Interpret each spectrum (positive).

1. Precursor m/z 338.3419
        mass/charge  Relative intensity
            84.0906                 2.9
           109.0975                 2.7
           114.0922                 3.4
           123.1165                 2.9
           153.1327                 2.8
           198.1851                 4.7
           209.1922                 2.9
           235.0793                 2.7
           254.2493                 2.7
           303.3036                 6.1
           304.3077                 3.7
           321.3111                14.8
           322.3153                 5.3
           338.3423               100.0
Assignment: The ion is C22H44NO+. A better scan would help confirm this. Eluted at 7.8 min.

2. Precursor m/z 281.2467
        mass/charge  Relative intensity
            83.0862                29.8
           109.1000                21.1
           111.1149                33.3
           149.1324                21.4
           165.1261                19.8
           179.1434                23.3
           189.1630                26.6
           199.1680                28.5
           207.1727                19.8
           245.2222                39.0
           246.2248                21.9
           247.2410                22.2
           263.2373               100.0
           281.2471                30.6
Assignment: Tentatively the lipid FA 18:2 (C18H32O2, [M+H]+). (p = 0.51). Eluted at 6.5 min.
Annotated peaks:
  281.2471 precursor
  263.2373 C18H31O+ (loss of H2O)
  207.1727 C14H23O+ (loss of C4H10O)
  199.1680 C12H23O2+ (loss of C6H10)
  179.1434 C12H19O+ (loss of C6H14O)
  165.1261 C11H17O+ (loss of C7H16O)
  149.1324 C11H17+ (loss of C7H16O2)
  109.1000 C8H13+ (loss of C10H20O2)
  83.0862 C6H11+ (loss of C12H22O2)

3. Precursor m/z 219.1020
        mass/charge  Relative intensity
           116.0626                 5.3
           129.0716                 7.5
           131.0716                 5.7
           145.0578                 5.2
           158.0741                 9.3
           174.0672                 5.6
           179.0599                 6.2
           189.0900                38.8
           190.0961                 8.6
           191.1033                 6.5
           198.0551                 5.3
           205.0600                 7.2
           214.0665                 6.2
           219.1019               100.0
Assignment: Ion C13H15O3+, likely [M+H]+ of C13H14O3; structure open. Eluted at 2.8 min.

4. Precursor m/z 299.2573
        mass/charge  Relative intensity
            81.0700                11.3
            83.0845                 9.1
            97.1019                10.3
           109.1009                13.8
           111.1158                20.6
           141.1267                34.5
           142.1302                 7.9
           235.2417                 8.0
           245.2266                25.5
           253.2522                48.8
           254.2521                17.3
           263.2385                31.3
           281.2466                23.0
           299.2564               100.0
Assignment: Ion C18H35O3+, likely [M+H]+ of C18H34O3; structure open. (p = 0.87). Eluted at 5.6 min.
Annotated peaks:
  299.2564 precursor
  281.2466 C18H33O2+ (loss of H2O)
  253.2522 C17H33O+ (loss of CH2O2)
  245.2266 C18H29+ (loss of 3 H2O)
  235.2417 C17H31+ (loss of CH2O2 + H2O)
  141.1267 C9H17O+ (loss of C9H18O2)
  111.1158 C8H15+ (loss of C10H20O3)
  109.1009 C8H13+ (loss of C10H22O3)
  83.0845 C6H11+
  81.0700 C6H9+
Chance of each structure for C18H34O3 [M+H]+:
  10-Oxooctadecanoic acid, CCCCCCCCC(=O)CCCCCCCCC(=O)O 26%
  FA 18:1+1O, CCCCCCCCC1OC1CCCCCCCC(=O)O 5%
  something else 69%

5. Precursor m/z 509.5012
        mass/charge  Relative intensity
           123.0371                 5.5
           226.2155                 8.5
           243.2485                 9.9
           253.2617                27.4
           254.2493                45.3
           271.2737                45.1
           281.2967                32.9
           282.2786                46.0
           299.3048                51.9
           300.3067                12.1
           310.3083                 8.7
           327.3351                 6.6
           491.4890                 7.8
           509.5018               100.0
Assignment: [M+H]+ of C32H64N2O2; probably N-[2-(tetradecanoylamino)ethyl]hexadecanamide, CCCCCCCCCCCCCCCC(=O)NCCNC(=O)CCCCCCCCCCCCC or a near isomer. Class: Fatty Acyls. (p = 0.74). Eluted at 9.3 min.
Annotated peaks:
  509.5018 precursor
  491.4890 C32H63N2O+ (loss of H2O)
  327.3351 C20H43N2O+ (loss of C12H22O)
  310.3083 C20H40NO+ (loss of C12H25NO)
  299.3048 C18H39N2O+
  282.2786 C18H36NO+
  271.2737 C16H35N2O+
  253.2617 C16H33N2+
  226.2155 C14H28NO+
Chance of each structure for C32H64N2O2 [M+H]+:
  N-[2-(tetradecanoylamino)ethyl]hexadecanamide, CCCCCCCCCCCCCCCC(=O)NCCNC(=O)CCCCCCCCCCCCC 74%
  something else 26%

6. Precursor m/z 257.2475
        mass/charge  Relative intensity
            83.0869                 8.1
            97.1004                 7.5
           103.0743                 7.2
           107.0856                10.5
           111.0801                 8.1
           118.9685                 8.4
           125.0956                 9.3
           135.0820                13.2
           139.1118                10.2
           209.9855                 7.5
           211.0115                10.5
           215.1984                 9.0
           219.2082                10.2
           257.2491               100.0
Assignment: By mass alone: 97.1004 C7H13+. Formula: undetermined. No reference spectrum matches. Eluted at 6.8 min.

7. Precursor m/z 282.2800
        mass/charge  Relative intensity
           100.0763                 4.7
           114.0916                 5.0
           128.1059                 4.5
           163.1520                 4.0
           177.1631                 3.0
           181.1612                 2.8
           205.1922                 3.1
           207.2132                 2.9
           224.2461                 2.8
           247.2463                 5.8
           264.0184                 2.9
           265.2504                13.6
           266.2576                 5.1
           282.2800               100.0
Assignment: Likely the lipid FA 18:1 amide (C18H35NO, [M+H]+). Eluted at 6.4 min.

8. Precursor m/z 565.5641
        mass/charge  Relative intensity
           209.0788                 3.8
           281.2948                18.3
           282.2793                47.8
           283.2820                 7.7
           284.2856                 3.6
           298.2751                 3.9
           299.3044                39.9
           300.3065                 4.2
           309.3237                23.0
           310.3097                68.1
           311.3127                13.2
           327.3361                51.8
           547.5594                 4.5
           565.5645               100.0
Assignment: [M+H]+ of C36H72N2O2; probably N-[2-(hexadecanoylamino)ethyl]octadecanamide, CCCCCCCCCCCCCCCCCC(=O)NCCNC(=O)CCCCCCCCCCCCCCC or a near isomer. (p = 0.71). Eluted at 9.5 min.
Annotated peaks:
  565.5645 precursor
  327.3361 C20H43N2O+
  310.3097 C20H40NO+
  309.3237 C20H41N2+
  299.3044 C18H39N2O+
  282.2793 C18H36NO+
  281.2948 C18H37N2+
Chance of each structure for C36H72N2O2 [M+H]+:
  N-[2-(hexadecanoylamino)ethyl]octadecanamide, CCCCCCCCCCCCCCCCCC(=O)NCCNC(=O)CCCCCCCCCCCCCCC 71%
  something else 29%

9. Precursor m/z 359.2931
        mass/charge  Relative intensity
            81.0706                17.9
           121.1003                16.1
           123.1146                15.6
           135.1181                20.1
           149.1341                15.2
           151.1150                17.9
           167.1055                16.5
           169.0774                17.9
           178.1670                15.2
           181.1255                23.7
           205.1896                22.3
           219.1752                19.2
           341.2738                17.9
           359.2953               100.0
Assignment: The ion is C24H39O2+. A better scan would help confirm this. Some main peaks are unassigned, so the spectrum may be mixed. Eluted at 5.2 min.

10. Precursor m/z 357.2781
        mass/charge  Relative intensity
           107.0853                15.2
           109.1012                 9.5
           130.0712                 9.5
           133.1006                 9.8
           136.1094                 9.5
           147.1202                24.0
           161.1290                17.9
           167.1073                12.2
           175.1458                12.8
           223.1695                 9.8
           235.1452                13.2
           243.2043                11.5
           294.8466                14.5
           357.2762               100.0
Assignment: Ion formula probably C24H37O2+. Eluted at 5.7 min.

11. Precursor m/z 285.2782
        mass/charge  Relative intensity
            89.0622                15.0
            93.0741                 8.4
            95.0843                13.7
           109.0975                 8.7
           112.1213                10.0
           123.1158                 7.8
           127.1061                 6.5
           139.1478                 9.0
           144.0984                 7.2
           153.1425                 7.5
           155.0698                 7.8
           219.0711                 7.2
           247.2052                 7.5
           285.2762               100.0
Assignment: Ion C18H37O2+, likely [M+H]+ of C18H36O2; structure open. Eluted at 7.5 min.

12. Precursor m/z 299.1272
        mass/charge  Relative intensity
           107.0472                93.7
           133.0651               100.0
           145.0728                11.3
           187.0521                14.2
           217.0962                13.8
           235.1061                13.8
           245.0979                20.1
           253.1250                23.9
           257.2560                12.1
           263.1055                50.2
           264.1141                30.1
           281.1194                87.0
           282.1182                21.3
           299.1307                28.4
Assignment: Tentatively Enterolactone, O=C1OCC(Cc2cccc(O)c2)C1Cc1cccc(O)c1 (C18H18O4, [M+H]+). Eluted at 3.1 min.

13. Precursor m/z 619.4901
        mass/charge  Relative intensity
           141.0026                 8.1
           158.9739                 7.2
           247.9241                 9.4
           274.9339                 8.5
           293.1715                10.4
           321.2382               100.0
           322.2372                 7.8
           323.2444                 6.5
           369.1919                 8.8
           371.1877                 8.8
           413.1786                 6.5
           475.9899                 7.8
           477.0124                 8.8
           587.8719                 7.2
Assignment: Ion formula probably C38H67O6+. A better scan would help confirm this. Some main peaks are unassigned, so the spectrum may be mixed. Eluted at 5.7 min.

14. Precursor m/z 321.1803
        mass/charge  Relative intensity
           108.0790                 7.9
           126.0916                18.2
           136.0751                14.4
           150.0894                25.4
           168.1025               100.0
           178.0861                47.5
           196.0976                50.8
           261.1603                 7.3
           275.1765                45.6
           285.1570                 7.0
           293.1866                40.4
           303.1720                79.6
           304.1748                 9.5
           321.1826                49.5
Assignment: Ion formula probably C17H25N2O4+. A better scan would help confirm this. Eluted at 2.8 min.

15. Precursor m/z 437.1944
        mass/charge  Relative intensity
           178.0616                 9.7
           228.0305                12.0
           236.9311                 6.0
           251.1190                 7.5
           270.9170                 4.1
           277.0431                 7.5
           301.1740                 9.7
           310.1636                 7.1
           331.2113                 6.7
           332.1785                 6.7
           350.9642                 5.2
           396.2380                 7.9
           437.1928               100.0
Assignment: Ion formula probably C24H30NaO6+. A better scan would help confirm this. Eluted at 4.0 min.

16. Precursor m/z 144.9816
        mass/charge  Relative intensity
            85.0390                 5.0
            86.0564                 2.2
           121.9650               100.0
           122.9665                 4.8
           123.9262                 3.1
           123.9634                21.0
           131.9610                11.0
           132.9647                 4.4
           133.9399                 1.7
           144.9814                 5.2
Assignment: Reads as inorganic or metal-containing ion. (p = 0.80). Eluted at 10.0 min.

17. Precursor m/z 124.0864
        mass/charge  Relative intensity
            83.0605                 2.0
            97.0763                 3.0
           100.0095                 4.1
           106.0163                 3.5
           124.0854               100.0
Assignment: The ion is C6H10N3+. Eluted at 8.4 min.

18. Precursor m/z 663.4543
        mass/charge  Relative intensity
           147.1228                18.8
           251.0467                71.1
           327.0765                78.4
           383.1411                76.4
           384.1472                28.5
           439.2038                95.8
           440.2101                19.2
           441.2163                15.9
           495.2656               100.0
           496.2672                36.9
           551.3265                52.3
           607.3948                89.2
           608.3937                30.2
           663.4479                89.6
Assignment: [M+H]+ of C42H63O4P, probably Tris(2,4-di-tert-butylphenyl)phosphate, CC(C)(C)c1ccc(OP(=O)(Oc2ccc(C(C)(C)C)cc2C(C)(C)C)Oc2ccc(C(C)(C)C)cc2C(C)(C)C)c(C(C)(C)C)c1. Class: Organic phosphoric acids and derivatives. (p = 0.80). Eluted at 9.9 min.
Annotated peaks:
  663.4479 precursor
  608.3937 C38H57O4P+•
  551.3265 C34H48O4P+ (loss of C8H16)
  495.2656 C30H40O4P+ (loss of C12H24)
  441.2163 C26H34O4P+
  439.2038 C26H32O4P+
  383.1411 C22H24O4P+
  327.0765 C18H16O4P+
Chance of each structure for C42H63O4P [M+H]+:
  Tris(2,4-di-tert-butylphenyl)phosphate, CC(C)(C)c1ccc(OP(=O)(Oc2ccc(C(C)(C)C)cc2C(C)(C)C)Oc2ccc(C(C)(C)C)cc2C(C)(C)C)c(C(C)(C)C)c1 80%
  something else 20%

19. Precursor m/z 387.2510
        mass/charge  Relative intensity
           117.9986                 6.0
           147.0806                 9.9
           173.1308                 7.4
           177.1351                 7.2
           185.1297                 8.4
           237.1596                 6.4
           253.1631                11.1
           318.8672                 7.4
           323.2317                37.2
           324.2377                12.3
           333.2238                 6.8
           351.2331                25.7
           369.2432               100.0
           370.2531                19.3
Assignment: The ion is C24H35O4+. A better scan would help confirm this. Eluted at 3.6 min.

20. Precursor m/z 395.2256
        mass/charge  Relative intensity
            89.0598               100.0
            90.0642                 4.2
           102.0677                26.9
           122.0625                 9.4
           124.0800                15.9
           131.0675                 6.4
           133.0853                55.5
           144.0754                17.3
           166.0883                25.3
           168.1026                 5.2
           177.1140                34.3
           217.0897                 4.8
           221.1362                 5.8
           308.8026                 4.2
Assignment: Likely magnesium adduct ion: MgC18H33N3O5+. (p = 0.52). Eluted at 2.7 min.

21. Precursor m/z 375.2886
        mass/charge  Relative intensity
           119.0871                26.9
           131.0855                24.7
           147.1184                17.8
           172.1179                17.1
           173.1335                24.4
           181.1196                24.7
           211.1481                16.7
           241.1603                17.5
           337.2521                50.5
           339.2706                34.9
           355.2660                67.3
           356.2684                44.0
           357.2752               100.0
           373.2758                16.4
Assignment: The ion is C24H39O3+. Eluted at 4.2 min.

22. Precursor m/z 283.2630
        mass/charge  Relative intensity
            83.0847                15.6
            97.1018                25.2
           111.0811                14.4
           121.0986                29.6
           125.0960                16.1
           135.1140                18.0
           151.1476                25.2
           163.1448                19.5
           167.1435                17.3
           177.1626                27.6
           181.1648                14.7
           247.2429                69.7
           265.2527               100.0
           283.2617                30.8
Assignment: The ion is C18H35O2+. Eluted at 7.0 min.

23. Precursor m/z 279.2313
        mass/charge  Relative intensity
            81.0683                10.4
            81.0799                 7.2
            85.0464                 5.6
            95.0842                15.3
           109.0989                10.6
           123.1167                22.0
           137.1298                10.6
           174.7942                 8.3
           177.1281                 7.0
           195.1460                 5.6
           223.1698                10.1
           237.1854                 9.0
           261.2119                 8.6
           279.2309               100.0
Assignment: The ion is C18H31O2+. Eluted at 4.6 min.

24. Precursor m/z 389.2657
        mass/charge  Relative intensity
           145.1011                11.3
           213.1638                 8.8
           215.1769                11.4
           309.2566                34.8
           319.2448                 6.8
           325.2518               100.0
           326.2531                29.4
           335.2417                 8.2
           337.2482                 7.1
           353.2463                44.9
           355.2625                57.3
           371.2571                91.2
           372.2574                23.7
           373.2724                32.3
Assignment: Ion C24H37O4+, likely [M+H]+ of C24H36O4; structure open. (p = 0.73). Eluted at 3.9 min.
Annotated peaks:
  371.2571 C24H35O3+ (loss of H2O)
  353.2463 C24H33O2+ (loss of 2 H2O)
  325.2518 C23H33O+ (loss of CH2O2 + H2O)
  309.2566 C23H33+ (loss of CH4O4)
  213.1638 C16H21+ (loss of C8H16O4)
  145.1011 C11H13+
Chance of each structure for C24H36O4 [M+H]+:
  3,12-Diketocholanic acid, CC(CCC(=O)O)C1CCC2C3CCC4CC(=O)CCC4(C)C3CC(=O)C12C 33%
  something else 67%

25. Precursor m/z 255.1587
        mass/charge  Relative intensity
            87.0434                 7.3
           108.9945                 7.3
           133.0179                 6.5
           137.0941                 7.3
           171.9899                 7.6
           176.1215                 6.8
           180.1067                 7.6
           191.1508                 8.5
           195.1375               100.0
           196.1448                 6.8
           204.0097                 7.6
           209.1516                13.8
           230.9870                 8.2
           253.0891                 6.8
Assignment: Ion formula probably C14H23O4+. (p = 0.74). Eluted at 3.4 min.
Annotated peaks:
  209.1516 C13H21O2+ (loss of CH2O2)
  195.1375 C12H19O2+ (loss of C2H4O2)
  87.0434 C4H7O2+ (loss of C10H16O2)

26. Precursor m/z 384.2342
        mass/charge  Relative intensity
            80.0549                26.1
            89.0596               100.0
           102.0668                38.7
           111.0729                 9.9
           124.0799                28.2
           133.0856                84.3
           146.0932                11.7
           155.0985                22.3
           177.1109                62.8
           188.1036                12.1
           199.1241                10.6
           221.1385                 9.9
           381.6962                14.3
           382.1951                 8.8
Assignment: By mass alone: 89.0596 C4H9O2+. Often a marker: 89.0596 (polyethylene glycol unit); isomers are possible. Formula: undetermined. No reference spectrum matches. Eluted at 2.7 min.

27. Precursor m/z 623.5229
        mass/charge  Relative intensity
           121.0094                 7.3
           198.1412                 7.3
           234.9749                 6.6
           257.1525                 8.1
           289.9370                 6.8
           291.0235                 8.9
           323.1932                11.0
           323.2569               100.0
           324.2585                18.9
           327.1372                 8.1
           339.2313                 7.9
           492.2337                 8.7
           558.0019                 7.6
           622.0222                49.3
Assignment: The ion is C36H72NaO6+. A better scan would help confirm this. (p = 0.95). Eluted at 5.4 min.
Annotated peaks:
  323.2569 C20H35O3+

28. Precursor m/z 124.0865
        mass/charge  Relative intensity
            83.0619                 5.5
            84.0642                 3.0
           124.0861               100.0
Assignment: The ion is C6H10N3+. A better scan would help confirm this. Eluted at 9.1 min.

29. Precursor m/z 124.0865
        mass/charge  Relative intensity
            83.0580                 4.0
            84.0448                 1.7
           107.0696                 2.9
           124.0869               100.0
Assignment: Ion formula probably C6H10N3+. Eluted at 9.9 min.

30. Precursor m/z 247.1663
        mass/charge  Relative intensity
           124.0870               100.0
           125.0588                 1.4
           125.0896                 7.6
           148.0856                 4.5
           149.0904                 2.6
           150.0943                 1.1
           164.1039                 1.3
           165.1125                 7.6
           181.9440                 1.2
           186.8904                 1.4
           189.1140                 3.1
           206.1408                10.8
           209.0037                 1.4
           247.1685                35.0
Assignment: Ion formula probably C12H19N6+. (p = 0.74). Eluted at 10.0 min.
Annotated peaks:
  247.1685 precursor
  165.1125 C8H13N4+ (loss of C4H6N2)
  148.0856 C8H10N3+ (loss of C4H9N3)
  124.0870 C6H10N3+ (loss of C6H9N3)

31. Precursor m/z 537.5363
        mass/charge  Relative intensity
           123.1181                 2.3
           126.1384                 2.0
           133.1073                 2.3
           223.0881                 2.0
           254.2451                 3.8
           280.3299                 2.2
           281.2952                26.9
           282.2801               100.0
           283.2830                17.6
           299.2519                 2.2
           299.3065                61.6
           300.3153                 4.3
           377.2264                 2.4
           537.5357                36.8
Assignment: The ion is C34H69N2O2+. A better scan would help confirm this. Eluted at 7.5 min.

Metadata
Organism: Homo sapiens
Instrument: maXis
Extract: methanol-water (1:1)
Material: feces
Method: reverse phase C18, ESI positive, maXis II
Clinical group: healthy
Project: twin study
